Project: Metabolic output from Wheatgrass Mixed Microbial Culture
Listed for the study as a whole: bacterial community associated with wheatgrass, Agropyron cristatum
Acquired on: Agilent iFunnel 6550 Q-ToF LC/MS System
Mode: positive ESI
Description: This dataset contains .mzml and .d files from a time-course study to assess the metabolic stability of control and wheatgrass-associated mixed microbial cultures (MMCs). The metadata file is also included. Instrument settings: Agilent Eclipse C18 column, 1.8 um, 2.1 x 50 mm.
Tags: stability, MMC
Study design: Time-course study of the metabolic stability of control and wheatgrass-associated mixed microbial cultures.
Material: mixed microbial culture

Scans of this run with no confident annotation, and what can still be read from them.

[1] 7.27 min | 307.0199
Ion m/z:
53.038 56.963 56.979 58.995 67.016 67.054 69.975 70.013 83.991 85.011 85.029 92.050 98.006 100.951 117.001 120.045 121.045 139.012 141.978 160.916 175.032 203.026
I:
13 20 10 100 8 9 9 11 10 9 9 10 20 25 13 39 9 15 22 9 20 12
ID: C13H11N2O3S2+; most likely C13H10N2O3S2 as [M+H]+. No structure assigned.
Peaks:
- 53.038 = C4H5+
- 56.979 = C2HS+
- 58.995 = C2H3S+
- 67.054 = C5H7+
- 69.975 = C2NS+
- 83.991 = C3H2NS+
- 85.011 = C4H5S+
- 92.050 = C6H6N+
- 98.006 = C4H4NS+
- 100.951 = C3HS2+
- 117.001 = C4H5O2S+ (loss of C9H6N2OS)
- 120.045 = C7H6NO+ (loss of C6H5NO2S2)
- 141.978 = C5H4NS2+ (loss of C8H7NO3)
- 175.032 = C9H7N2S+ (loss of C4H4O3S)
- 203.026 = C10H7N2OS+ (loss of C3H4O2S)
Chance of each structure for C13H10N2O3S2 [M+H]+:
- 38% O=C(O)C1CSC(c2csc(-c3ccccc3O)n2)=N1
- 3% O=C(O)C1CSC(C=Cc2nc3ccc(O)cc3s2)=N1
- 59% other

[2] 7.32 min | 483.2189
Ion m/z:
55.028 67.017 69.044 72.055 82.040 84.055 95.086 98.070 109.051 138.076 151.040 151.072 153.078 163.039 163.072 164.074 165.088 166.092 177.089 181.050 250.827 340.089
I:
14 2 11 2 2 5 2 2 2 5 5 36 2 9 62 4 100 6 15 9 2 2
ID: Low-mass fragments fit 84.055 C3H6N3+, 69.044 C3H5N2+, 55.028 C2H3N2+.

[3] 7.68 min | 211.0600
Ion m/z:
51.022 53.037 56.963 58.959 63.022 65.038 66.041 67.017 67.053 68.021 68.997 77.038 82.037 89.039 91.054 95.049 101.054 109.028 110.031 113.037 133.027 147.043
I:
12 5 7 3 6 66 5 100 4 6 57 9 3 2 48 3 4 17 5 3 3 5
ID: C10H11O5+; most likely C10H10O5 as [M+H]+. No structure assigned.
Peaks:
- 51.022 = C4H3+ (loss of C6H8O5)
- 63.022 = C5H3+ (loss of C5H8O5)
- 65.038 = C5H5+ (loss of C5H6O5)
- 67.017 = C4H3O+ (loss of C6H8O4)
- 68.997 = C3HO2+ (loss of C7H10O3)
- 77.038 = C6H5+ (loss of C4H6O5)
- 91.054 = C7H7+ (loss of C3H4O5)
- 109.028 = C6H5O2+ (loss of C4H6O3)
